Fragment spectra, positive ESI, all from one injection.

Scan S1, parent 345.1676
50-100% | 285.1461 [C16H22NaO3+ (C2H4O2 lost)], 345.1688 [C18H26NaO5+ (precursor)]
Assignment: Tentative composition C18H26NaO5+. This ion alone may not settle the call. RT = 525 s

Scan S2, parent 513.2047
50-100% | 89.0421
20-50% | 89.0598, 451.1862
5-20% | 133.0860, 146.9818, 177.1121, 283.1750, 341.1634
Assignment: By mass alone: 133.0860 C6H13O3+, 89.0598 C4H9O2+. Possible markers: 133.0860 (polyethylene glycol unit), 89.0598 (polyethylene glycol unit). Formula: undetermined. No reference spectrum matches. RT = 526 s

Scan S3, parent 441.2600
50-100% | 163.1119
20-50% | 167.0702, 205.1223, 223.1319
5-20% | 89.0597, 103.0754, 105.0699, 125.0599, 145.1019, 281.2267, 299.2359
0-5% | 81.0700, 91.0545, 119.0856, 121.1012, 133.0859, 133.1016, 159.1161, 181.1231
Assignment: By mass alone: 163.1119 C11H15O+, 145.1019 C11H13+, 125.0599 C7H9O2+, 105.0699 C8H9+, 103.0754 C5H11O2+, 89.0597 C4H9O2+. Possible markers: 89.0597 (polyethylene glycol unit). Formula: undetermined. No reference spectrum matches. RT = 529 s

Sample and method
Source: Pseudo-nitzschia delicatissima
Mass spectrometer: Q-Exactive
Extract: unfiltered
Material: culture dissolved organic matter
Title: Pseudonitzschia Metabolomes
